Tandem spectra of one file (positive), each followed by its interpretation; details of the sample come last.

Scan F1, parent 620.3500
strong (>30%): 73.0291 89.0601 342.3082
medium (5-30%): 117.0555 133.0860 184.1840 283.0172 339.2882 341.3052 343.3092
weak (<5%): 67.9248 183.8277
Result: Small ions: 133.0860 C6H13O3+, 117.0555 C5H9O3+, 89.0601 C4H9O2+, 73.0291 C3H5O2+. RT 12.6 min.

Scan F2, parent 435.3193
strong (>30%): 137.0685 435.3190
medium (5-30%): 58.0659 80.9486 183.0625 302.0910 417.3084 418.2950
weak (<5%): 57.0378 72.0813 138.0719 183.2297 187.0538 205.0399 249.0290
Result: No confident match or formula. RT 12.4 min.

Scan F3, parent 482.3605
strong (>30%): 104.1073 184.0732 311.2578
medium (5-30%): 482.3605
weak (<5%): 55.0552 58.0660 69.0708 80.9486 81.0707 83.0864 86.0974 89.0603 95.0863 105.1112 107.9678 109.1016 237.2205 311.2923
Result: Small ions: 104.1073 C5H14NO+. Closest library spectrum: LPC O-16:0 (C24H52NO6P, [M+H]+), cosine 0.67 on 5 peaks; too weak to name it. RT 12.5 min.

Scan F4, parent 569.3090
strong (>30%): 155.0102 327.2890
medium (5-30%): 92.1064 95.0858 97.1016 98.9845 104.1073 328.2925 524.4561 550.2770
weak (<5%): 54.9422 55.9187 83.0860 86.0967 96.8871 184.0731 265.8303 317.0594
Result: Small ions: 104.1073 C5H14NO+, 97.1016 C7H13+, 95.0858 C7H11+. RT 12.6 min.

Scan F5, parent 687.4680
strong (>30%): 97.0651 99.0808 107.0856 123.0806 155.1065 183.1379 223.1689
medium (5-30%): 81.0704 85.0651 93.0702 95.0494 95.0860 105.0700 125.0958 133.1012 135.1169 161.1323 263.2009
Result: Small ions: 161.1323 C12H17+, 135.1169 C10H15+, 133.1012 C10H13+, 123.0806 C8H11O+, 107.0856 C8H11+, 105.0700 C8H9+, 99.0808 C6H11O+, 97.0651 C6H9O+, 95.0860 C7H11+, 95.0494 C6H7O+, 93.0702 C7H9+, 85.0651 C5H9O+, 81.0704 C6H9+. RT 12.4 min.

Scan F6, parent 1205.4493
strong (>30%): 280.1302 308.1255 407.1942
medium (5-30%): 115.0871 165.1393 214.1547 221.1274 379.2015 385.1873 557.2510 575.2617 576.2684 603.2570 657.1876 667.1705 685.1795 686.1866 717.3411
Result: Small ions: 165.1393 C10H17N2+, 115.0871 C5H11N2O+. RT 12.7 min.

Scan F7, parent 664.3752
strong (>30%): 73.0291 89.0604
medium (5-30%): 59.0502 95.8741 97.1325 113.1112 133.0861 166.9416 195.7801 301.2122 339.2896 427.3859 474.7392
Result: Small ions: 133.0861 C6H13O3+, 89.0604 C4H9O2+, 73.0291 C3H5O2+. RT 12.7 min.

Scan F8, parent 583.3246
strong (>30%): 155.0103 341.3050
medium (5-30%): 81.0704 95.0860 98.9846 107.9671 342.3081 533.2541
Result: Small ions: 95.0860 C7H11+, 81.0704 C6H9+. RT 12.3 min.

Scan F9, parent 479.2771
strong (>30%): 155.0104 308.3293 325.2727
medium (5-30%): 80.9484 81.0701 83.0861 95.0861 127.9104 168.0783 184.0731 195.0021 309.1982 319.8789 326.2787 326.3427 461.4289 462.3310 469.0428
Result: Small ions: 95.0861 C7H11+, 83.0861 C6H11+, 81.0701 C6H9+. RT 12.7 min.

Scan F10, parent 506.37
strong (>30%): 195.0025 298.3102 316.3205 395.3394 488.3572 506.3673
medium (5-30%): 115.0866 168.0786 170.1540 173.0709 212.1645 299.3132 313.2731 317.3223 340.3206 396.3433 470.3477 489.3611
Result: Small ions: 115.0866 C5H11N2O+. RT 13.0 min.

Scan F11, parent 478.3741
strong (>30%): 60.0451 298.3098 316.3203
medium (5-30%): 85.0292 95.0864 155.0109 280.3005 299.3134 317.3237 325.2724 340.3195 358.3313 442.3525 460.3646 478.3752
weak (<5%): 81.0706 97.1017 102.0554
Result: Small ions: 95.0864 C7H11+, 85.0292 C4H5O2+, 60.0451 C2H6NO+. RT 12.4 min.

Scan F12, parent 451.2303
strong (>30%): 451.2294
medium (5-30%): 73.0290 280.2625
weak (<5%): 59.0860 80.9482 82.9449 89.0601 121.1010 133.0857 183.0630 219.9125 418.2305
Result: Small ions: 121.1010 C9H13+, 89.0601 C4H9O2+, 73.0290 C3H5O2+, 59.0860 C4H11+. RT 12.3 min.

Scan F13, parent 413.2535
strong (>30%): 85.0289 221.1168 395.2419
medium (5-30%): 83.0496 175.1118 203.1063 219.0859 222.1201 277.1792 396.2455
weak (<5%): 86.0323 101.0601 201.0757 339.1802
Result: Small ions: 85.0289 C4H5O2+, 83.0496 C5H7O+. RT 12.8 min.

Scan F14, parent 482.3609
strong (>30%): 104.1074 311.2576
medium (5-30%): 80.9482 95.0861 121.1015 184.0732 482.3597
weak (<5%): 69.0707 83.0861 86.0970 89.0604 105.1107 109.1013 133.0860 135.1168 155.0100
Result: Small ions: 121.1015 C9H13+, 104.1074 C5H14NO+, 95.0861 C7H11+. RT 13.0 min.

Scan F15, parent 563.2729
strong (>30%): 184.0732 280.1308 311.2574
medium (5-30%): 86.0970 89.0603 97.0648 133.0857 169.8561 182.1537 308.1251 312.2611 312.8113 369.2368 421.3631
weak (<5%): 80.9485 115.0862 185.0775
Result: Small ions: 97.0648 C6H9O+, 89.0603 C4H9O2+, 86.0970 C5H12N+. RT 12.3 min.

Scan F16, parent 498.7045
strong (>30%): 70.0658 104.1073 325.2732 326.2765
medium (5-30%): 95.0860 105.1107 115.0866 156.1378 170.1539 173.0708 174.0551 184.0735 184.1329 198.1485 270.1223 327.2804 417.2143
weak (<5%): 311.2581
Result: Small ions: 115.0866 C5H11N2O+, 104.1073 C5H14NO+, 95.0860 C7H11+, 70.0658 C4H8N+. RT 12.5 min.

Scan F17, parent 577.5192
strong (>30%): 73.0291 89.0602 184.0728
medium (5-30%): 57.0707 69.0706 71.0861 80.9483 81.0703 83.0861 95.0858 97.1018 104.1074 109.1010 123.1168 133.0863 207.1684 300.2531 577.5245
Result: Small ions: 133.0863 C6H13O3+, 123.1168 C9H15+, 109.1010 C8H13+, 104.1074 C5H14NO+, 97.1018 C7H13+, 95.0858 C7H11+, 89.0602 C4H9O2+, 83.0861 C6H11+, 81.0703 C6H9+, 73.0291 C3H5O2+, 71.0861 C5H11+, 69.0706 C5H9+. RT 12.6 min.

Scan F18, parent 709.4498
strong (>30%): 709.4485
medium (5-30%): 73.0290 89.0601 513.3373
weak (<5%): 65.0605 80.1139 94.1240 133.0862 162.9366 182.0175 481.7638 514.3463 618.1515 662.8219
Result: Small ions: 133.0862 C6H13O3+, 89.0601 C4H9O2+, 73.0290 C3H5O2+. RT 12.4 min.

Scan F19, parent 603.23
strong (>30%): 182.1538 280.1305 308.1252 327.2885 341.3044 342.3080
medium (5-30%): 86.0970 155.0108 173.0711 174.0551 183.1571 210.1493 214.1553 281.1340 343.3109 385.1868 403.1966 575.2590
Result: Small ions: 86.0970 C5H12N+. RT 12.7 min.

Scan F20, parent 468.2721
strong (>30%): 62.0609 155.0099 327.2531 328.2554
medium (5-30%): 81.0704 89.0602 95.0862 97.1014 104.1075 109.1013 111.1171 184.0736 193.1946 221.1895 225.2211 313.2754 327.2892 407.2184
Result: Small ions: 111.1171 C8H15+, 109.1013 C8H13+, 104.1075 C5H14NO+, 97.1014 C7H13+, 95.0862 C7H11+, 89.0602 C4H9O2+, 81.0704 C6H9+. RT 13.0 min.

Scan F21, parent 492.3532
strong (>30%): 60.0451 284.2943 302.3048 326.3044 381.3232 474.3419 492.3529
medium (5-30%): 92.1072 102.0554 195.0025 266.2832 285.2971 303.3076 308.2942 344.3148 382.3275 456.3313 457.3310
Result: Small ions: 102.0554 C4H8NO2+, 60.0451 C2H6NO+. RT 12.5 min.

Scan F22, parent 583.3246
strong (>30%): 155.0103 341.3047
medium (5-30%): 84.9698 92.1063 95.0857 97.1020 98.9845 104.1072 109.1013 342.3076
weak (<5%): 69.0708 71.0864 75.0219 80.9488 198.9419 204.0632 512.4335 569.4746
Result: Small ions: 109.1013 C8H13+, 104.1072 C5H14NO+, 97.1020 C7H13+, 95.0857 C7H11+. RT 12.7 min.

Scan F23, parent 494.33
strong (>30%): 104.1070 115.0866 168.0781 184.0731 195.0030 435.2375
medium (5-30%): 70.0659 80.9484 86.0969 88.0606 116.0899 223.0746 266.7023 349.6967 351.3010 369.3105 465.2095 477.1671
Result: Small ions: 115.0866 C5H11N2O+, 104.1070 C5H14NO+, 86.0969 C5H12N+, 70.0659 C4H8N+. RT 12.8 min.

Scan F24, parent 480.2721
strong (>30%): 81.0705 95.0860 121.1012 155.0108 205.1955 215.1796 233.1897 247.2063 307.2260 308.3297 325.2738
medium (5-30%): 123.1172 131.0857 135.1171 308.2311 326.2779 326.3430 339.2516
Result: Small ions: 135.1171 C10H15+, 131.0857 C10H11+, 123.1172 C9H15+, 121.1012 C9H13+, 95.0860 C7H11+, 81.0705 C6H9+. RT 13.0 min.

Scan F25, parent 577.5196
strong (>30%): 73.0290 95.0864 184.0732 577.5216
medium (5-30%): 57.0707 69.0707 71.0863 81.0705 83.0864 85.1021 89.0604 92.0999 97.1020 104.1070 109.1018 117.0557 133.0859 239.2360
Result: Small ions: 133.0859 C6H13O3+, 109.1018 C8H13+, 104.1070 C5H14NO+, 97.1020 C7H13+, 95.0864 C7H11+, 89.0604 C4H9O2+, 81.0705 C6H9+, 73.0290 C3H5O2+, 71.0863 C5H11+, 69.0707 C5H9+. RT 13.0 min.

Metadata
Sample origin: Theonella swinhoei
MS platform: Q Exactive
Preparation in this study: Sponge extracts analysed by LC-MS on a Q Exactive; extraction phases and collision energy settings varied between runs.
This injection: material: sponge tissue
Dataset: Theonella swinhoei (white chemotype)
Repository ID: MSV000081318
